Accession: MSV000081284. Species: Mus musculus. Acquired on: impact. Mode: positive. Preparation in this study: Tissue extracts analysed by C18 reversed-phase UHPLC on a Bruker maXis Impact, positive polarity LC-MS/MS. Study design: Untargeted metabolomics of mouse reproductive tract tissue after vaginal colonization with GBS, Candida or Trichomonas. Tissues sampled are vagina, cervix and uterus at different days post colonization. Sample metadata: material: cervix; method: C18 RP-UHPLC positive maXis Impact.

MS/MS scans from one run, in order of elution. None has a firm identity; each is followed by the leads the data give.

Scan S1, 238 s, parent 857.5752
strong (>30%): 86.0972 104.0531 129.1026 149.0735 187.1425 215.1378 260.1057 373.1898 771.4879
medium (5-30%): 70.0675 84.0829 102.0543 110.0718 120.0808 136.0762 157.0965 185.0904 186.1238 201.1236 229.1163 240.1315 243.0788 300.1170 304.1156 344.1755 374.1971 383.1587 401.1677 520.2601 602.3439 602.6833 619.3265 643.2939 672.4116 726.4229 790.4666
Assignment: Low-mass fragments fit 136.0762 C8H10NO+, 129.1026 C6H13N2O+, 120.0808 C8H10N+, 102.0543 C4H8NO2+, 86.0972 C5H12N+.

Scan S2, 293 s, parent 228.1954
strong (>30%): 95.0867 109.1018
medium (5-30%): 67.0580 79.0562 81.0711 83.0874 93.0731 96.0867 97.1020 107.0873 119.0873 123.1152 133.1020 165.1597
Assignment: Ion formula probably C13H26NO2+. The call may need more than this one scan.

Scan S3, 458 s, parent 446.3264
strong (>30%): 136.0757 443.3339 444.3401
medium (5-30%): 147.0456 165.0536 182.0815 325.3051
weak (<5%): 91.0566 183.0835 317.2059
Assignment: The ion is C27H44NO4+. Much of the strong signal is not assigned to this ion.

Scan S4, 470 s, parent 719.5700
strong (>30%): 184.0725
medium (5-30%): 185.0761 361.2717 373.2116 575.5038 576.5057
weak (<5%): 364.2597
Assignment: Likely formula C39H79N2O7P ([M+H]+, ion C39H80N2O7P+).
Fragment ions: 184.0725 C5H15NO4P+
